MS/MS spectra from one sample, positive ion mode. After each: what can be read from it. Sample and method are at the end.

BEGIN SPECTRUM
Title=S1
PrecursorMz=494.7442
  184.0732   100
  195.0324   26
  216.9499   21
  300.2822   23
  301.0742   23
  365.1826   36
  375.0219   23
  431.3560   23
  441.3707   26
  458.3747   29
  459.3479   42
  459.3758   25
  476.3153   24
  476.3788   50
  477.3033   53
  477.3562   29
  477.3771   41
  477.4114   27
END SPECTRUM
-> No confident match or formula. Observed at 96 s.

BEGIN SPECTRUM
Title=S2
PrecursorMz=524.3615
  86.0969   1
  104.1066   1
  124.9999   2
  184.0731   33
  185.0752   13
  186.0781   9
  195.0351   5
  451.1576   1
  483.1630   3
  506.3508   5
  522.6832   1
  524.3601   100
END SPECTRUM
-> Ion formula C26H53NO7P+; adduct and structure open. What was isolated is the M+2 isotope of that ion. Observed at 104 s.

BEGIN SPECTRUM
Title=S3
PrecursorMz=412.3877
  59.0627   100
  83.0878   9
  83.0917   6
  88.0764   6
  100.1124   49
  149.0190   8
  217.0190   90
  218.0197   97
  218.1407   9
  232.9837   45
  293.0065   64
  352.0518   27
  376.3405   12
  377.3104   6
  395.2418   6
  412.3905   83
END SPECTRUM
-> Small ions: 100.1124 C6H14N+, 88.0764 C4H10NO+. Observed at 123 s.

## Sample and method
Organism: Homo sapiens
Study design: Plasma from patients with treatment-resistant depression undergoing electroconvulsive therapy was profiled by untargeted LC-MS. Samples were taken before the first ECT treatment and about 3 weeks later, before the tenth treatment, to look for biomarkers of treatment response.
Time: baseline before first ECT
Material: blood plasma
Clinical group: treatment-resistant depression
Method: QTOF positive mode
Treatment: electroconvulsive therapy
Project: Metabolomics Workbench ST000775 - GNPS - Michigan Biomarkers for Refractory Depression (Bluebird) metabolomics pilot study
